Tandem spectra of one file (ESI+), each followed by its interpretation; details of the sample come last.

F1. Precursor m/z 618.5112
strong (>30%): 307.2634 [C20H35O2+]
medium (5-30%): 57.0707 [C4H9+] 67.0550 [C5H7+] 69.0707 [C5H9+] 81.0706 [C6H9+] 88.1129 95.0862 [C7H11+] 109.1017 [C8H13+] 121.0652 [C8H9O+] 308.2663 489.3582 [C30H49O5+]
weak (<5%): 79.0551 83.0863 89.1162 91.9288 93.0706 [C7H9+] 123.1171 618.5079 [C38H68NO5+ precursor]
-> Best ion formula, uncertain: C38H68NO5+. (p = 0.62). Elutes at 741 s.

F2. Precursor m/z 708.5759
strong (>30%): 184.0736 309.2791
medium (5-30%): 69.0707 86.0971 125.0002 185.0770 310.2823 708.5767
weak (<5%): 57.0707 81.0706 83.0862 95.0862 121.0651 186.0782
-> Small ions: 86.0971 C5H12N+, 69.0707 C5H9+. Elutes at 746 s.

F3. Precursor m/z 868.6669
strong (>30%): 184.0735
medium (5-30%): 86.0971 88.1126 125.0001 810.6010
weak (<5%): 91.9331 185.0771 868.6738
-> Small ions: 88.1126 C5H14N+, 86.0971 C5H12N+. Elutes at 860 s.

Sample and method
Source: Homo sapiens
Acquired on: Q-Exactive
Preparation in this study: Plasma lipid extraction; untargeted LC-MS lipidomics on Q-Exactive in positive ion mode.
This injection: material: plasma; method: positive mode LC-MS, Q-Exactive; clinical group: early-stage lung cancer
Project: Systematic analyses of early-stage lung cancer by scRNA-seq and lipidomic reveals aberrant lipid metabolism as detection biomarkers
